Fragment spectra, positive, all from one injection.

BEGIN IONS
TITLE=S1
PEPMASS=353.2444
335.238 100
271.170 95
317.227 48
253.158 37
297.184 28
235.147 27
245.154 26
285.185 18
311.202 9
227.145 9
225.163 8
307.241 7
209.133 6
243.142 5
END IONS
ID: Precursor loses H2O to 335.238, C4H8 to 297.184, C5H8 to 285.185. Ranked ion formulas (unconfirmed): C24H33O2+ 0.89; C22H34NaO2+ 0.11. Under C24H33O2+: peaks explained: 335.238 C24H31O+, 317.227 C24H29+, 311.202 C21H27O2+, 307.241 C23H31+, 297.184 C20H25O2+, 285.185 C19H25O2+, 271.170 C18H23O2+, 253.158 C18H21O+, 245.154 C16H21O2+, 235.147 C18H19+, 227.145 C16H19O+, 225.163 C17H21+, 209.133 C16H17+. tR 1025 s.

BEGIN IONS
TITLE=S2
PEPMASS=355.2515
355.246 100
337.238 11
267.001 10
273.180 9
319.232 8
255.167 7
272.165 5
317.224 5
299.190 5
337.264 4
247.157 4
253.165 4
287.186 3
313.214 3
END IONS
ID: Precursor loses 2 H2O to 319.232, C4H8 to 299.190. tR 1025 s.

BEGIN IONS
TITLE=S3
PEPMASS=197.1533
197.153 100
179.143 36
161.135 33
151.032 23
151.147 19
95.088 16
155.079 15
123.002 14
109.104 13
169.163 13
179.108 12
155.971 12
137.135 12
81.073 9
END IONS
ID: The ion is C12H21O2+. tR 1040 s.

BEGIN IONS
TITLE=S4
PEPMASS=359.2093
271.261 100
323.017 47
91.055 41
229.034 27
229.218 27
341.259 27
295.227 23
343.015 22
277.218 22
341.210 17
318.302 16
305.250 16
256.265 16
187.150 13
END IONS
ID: No annotation. tR 1041 s.

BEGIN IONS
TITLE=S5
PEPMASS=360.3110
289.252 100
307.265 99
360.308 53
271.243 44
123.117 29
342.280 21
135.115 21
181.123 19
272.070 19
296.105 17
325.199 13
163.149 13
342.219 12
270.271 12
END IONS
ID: Ranked ion formulas (unconfirmed): C20H42NO4+ 0.63. Under C20H42NO4+: main product ions: 307.265 C20H35O2+, 289.252 C20H33O+, 271.243 C20H31+, 181.123 C11H17O2+, 163.149 C12H19+, 123.117 C9H15+. tR 1043 s.

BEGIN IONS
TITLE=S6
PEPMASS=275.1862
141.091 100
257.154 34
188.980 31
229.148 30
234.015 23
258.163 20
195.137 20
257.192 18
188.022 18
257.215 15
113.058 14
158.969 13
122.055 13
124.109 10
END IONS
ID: Precursor loses NH3 to 258.163. tR 1051 s.

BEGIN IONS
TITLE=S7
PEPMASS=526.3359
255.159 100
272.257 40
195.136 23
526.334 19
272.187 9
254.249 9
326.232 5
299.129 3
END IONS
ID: Ranked ion formulas (unconfirmed): C28H48NO8+ 0.43. tR 1052 s.

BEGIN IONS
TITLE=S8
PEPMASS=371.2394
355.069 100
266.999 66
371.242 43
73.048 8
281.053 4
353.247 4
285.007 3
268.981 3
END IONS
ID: Reads as siloxane background ion. Confidence 0.95. tR 1059 s.

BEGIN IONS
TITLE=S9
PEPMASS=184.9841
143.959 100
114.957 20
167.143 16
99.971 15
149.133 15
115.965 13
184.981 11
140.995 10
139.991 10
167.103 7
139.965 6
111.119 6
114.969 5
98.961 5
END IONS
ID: Reads as inorganic or metal-containing ion. Confidence 0.80. tR 1080 s.

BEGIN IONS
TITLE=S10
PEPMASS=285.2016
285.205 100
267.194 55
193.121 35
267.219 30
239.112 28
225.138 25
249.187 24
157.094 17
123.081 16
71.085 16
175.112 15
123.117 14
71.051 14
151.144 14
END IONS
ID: Precursor loses H2O to 267.194. Low-mass fragments fit 71.085 C5H11+. tR 1082 s.

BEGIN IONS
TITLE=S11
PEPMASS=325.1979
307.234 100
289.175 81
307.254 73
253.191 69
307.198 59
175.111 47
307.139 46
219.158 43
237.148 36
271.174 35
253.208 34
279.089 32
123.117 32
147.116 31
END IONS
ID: Precursor loses 2 H2O to 289.175. Low-mass fragments fit 123.117 C9H15+. tR 1082 s.

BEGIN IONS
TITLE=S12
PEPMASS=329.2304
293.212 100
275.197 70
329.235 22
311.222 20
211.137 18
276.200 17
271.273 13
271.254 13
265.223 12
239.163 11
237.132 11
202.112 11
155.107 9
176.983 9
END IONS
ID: Likely formula C18H32O5 ([M+H]+, ion C18H33O5+). tR 1083 s.

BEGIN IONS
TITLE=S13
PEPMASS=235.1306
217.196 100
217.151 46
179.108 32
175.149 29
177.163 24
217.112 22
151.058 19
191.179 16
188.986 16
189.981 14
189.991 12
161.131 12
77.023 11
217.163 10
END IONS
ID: Ion formula probably C12H20NaO3+. This ion alone may not settle the call. tR 1084 s.

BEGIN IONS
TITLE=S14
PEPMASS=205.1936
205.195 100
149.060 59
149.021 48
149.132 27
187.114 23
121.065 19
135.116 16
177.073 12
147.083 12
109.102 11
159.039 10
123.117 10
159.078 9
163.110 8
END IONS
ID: Precursor loses C4H8 to 149.132. Low-mass fragments fit 109.102 C8H13+. tR 1089 s.

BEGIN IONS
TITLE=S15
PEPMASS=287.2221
113.059 100 C6H9O2+
269.214 17 C16H29O3+ (loss of H2O)
251.196 16
111.118 15 C8H15+
231.078 9
241.175 9
269.253 9
199.166 8
269.144 7
202.106 7
269.273 6
175.112 6
217.163 6
241.200 5
END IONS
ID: Ion formula probably C16H31O4+. Confidence 0.60. tR 1089 s.

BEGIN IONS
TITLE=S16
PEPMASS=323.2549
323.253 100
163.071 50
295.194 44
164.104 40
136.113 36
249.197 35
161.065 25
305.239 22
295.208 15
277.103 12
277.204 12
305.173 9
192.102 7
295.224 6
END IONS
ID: Precursor loses C2H4 to 295.224. Low-mass fragments fit 136.113 C9H14N+. tR 1089 s.

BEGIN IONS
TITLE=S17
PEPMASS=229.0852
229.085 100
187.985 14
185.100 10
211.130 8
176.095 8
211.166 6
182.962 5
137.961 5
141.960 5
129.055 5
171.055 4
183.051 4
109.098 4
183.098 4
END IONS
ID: Ion formula probably C14H13O3+. tR 1090 s.

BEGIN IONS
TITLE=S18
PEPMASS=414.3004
414.302 100 C26H40NO3+ (precursor)
339.272 30 C24H35O+ (loss of C2H5NO2)
321.262 20
215.178 7 C16H23+
304.182 6
396.290 4 C26H38NO2+ (loss of H2O)
229.172 3
368.288 3
355.191 3
243.173 2 C17H23O+
226.145 2 C12H20NO3+
203.151 2
189.171 2
187.146 2 C14H19+
END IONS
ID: Likely formula C26H39NO3 ([M+H]+, ion C26H40NO3+). Class: Steroids and steroid derivatives. Confidence 0.83. tR 1091 s.
Ranked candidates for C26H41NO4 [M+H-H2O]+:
- CC(CCC(=O)NCC(=O)O)C1CCC2C3CC=C4CC(O)CCC4(C)C3CCC12C (18%)
- CC(CCC(=O)NCC(=O)O)C1CCC2C3CCC4CC(=O)CCC4(C)C3CCC12C (in silico) (4%)
- other (78%)

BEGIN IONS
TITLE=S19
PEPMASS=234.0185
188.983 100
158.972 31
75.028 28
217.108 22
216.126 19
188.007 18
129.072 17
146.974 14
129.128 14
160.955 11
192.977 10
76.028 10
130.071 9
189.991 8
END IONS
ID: Reads as inorganic or metal-containing ion. A better scan would help confirm this. Confidence 0.78. tR 1096 s.

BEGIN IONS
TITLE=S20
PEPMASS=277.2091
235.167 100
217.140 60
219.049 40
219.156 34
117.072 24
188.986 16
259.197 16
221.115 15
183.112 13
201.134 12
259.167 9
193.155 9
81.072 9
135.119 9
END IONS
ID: Precursor loses H2O to 259.197. tR 1096 s.

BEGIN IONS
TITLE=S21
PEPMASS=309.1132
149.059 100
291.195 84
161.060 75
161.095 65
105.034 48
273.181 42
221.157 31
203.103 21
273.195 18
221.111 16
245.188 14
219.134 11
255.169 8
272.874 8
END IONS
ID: Unassigned. tR 1098 s.

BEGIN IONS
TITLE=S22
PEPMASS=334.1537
241.096 100 C14H13N2O2+ (loss of C6H7N)
334.150 35
148.040 9 C8H6NO2+
215.122 6
END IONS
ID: Ion formula probably C20H20N3O2+. Confidence 0.52. tR 1105 s.
Ranked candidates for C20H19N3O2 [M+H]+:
- O=C(Nc1ccccc1)c1ccc2c(=O)n3c(nc2c1)CCCCC3 (37%)
- other (63%)

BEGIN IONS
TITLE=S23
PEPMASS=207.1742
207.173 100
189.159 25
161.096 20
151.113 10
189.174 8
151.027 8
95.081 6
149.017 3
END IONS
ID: Ion formula probably C14H23O+. The call may need more than this one scan. tR 1106 s.

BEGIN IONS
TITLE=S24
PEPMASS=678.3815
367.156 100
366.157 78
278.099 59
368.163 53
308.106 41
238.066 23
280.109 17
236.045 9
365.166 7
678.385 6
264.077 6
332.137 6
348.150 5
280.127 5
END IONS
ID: Ranked ion formulas (unconfirmed): C36H56NO11+ 0.15. tR 1110 s.

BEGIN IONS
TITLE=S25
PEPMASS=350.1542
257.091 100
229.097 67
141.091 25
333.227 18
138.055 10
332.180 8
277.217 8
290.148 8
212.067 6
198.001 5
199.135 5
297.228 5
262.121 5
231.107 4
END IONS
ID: Ranked ion formulas (unconfirmed): C15H29NO4PS+ 0.08. tR 1117 s.

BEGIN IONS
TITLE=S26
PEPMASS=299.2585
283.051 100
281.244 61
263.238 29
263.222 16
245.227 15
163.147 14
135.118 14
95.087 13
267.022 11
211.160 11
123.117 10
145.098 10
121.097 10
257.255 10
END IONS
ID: Ion formula probably C18H35O3+. tR 1118 s.

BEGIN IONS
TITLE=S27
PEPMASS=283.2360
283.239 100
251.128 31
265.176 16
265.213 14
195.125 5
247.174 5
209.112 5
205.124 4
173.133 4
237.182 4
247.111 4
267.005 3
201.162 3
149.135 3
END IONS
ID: No annotation. tR 1124 s.

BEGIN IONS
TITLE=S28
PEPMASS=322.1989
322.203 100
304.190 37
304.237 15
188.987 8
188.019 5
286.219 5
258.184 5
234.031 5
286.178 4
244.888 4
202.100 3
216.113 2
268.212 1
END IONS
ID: Precursor loses H2O to 304.190, 2 H2O to 286.178, CH2O2 + H2O to 258.184. tR 1124 s.

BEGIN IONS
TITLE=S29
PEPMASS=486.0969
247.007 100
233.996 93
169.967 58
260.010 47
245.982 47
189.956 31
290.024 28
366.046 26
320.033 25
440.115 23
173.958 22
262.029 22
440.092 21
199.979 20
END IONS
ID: Precursor loses CH2O2 to 440.092. Ranked ion formulas (unconfirmed): C21H25ClNO8S+ 0.08. tR 1129 s.

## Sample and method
Acquired on: TripleTOF 5600
Study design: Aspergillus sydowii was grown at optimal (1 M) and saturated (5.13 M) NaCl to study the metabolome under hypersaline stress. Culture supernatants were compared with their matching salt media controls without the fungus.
Sample: material: culture medium; treatment: 1 M NaCl (optimal); run type: medium control; method: TripleTOF 5600+ positive, Phenyl-Hexyl nanoLC
Title: Untargeted Metabolomics of cell-free extracts from Aspergillus sydowii grown under low- and high-salt conditions
